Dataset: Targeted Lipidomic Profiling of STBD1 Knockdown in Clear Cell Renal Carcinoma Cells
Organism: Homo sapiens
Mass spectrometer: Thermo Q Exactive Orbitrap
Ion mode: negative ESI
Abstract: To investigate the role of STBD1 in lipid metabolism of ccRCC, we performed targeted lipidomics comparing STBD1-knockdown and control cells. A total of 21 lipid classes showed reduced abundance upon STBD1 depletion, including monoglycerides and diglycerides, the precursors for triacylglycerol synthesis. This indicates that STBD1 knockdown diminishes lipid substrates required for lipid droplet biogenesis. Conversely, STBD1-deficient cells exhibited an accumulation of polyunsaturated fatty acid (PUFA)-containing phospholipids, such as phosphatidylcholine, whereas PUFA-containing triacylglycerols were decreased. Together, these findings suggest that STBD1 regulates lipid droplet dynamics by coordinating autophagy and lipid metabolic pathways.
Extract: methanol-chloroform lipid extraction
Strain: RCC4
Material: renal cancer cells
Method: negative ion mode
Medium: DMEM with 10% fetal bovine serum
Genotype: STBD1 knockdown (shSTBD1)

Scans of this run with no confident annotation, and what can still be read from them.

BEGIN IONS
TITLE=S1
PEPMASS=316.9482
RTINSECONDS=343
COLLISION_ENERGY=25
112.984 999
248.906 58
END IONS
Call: Likely inorganic or metal-containing ion. Estimated probability 0.65.

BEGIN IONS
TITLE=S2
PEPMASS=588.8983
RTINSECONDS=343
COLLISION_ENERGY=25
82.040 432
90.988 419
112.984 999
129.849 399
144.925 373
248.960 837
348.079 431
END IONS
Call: Likely inorganic or metal-containing ion. Estimated probability 0.65.

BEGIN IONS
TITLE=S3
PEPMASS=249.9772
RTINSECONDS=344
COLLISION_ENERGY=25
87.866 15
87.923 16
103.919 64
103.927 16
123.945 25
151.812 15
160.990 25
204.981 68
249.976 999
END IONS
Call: Likely inorganic or metal-containing ion. Estimated probability 0.80.

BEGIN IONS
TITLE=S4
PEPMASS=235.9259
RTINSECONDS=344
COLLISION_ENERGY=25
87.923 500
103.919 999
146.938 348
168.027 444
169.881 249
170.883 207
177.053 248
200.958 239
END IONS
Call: Likely inorganic or metal-containing ion. Estimated probability 0.80.

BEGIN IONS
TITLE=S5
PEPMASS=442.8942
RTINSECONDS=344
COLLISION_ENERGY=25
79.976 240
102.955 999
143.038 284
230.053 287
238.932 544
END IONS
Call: Likely inorganic or metal-containing ion. Estimated probability 0.65.

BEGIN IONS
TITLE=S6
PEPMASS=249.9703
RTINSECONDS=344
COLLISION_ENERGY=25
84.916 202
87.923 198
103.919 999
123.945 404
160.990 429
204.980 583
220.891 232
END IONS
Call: Likely inorganic or metal-containing ion. Estimated probability 0.80. The spectrum may be mixed.

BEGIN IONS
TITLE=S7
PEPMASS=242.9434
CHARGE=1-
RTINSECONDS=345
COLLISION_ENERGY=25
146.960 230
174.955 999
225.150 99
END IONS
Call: Likely inorganic or metal-containing ion. This scan alone may not settle the call. Estimated probability 0.78. The spectrum may be mixed.

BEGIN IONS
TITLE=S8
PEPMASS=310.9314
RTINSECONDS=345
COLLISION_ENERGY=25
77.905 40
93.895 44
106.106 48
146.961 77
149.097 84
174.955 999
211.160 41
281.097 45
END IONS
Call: Likely inorganic or metal-containing ion. Estimated probability 0.65. The spectrum may be mixed.

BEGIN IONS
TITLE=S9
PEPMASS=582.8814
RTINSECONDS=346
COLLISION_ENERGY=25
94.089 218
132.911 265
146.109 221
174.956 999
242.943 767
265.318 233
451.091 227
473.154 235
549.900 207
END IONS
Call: Likely inorganic or metal-containing ion. This scan alone may not settle the call. Estimated probability 0.78.

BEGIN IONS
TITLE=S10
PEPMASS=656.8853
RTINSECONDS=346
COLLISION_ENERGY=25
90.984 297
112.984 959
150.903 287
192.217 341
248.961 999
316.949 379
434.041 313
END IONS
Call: Likely salt cluster ion: C10O10F15Na4-. Estimated probability 0.60.

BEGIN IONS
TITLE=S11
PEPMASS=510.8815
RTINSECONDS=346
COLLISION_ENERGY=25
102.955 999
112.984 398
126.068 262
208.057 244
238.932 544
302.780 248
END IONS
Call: Likely inorganic or metal-containing ion. This scan alone may not settle the call. Estimated probability 0.78.

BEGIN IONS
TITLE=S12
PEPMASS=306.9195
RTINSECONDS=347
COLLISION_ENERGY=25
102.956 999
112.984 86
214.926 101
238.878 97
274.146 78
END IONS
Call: Likely inorganic or metal-containing ion. Estimated probability 0.80.

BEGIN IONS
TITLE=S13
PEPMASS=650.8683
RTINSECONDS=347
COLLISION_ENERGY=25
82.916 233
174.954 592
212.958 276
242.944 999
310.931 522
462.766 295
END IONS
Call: Likely inorganic or metal-containing ion. This scan alone may not settle the call. Estimated probability 0.78.

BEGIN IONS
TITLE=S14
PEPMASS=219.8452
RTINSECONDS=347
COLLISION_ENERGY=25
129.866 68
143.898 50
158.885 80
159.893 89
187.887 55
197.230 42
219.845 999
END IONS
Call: Likely inorganic or metal-containing ion. Estimated probability 0.80.

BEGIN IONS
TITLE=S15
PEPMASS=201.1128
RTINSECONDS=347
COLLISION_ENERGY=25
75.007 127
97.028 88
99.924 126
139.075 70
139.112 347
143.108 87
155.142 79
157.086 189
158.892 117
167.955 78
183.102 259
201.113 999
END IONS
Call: Best ion formula, uncertain: C10H17O4-. The spectrum may be mixed.

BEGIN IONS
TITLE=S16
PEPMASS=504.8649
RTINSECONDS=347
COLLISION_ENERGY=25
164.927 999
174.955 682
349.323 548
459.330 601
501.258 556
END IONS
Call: Likely inorganic or metal-containing ion. This scan alone may not settle the call. Estimated probability 0.78.

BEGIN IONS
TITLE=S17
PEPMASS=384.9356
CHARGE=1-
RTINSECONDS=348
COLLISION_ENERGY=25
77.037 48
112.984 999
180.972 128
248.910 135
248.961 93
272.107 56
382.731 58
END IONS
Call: Likely salt cluster ion: C6O6F9Na2-. Estimated probability 0.96.

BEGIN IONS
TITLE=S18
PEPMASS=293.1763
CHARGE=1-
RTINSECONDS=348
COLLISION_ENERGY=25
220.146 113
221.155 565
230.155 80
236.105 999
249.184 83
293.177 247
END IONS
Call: Likely formula C17H26O4 ([M-H]-, ion C17H25O4-). This scan alone may not settle the call. Estimated probability 0.92.
Possible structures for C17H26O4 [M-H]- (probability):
CC(C)(C)C1=CC(O)(CCC(=O)O)C=C(C(C)(C)C)C1=O 33%
CCOC(=O)C1=CC(O)(C(C)(C)C)C(=O)C(C(C)(C)C)=C1 4%
(3,5-ditert-butyl-4-hydroxyphenyl) 3-hydroxypropanoate, CC(C)(C)c1cc(OC(=O)CCO)cc(C(C)(C)C)c1O 4%
other 59%
Annotated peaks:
220.146 C14H20O2-•
221.155 C14H21O2-
236.105 C13H16O4-•
293.177 C17H25O4- (precursor)

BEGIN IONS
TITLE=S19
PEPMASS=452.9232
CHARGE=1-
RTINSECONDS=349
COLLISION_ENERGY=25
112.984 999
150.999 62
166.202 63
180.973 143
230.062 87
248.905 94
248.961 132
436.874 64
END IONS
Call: Likely inorganic or metal-containing ion. Estimated probability 0.80.
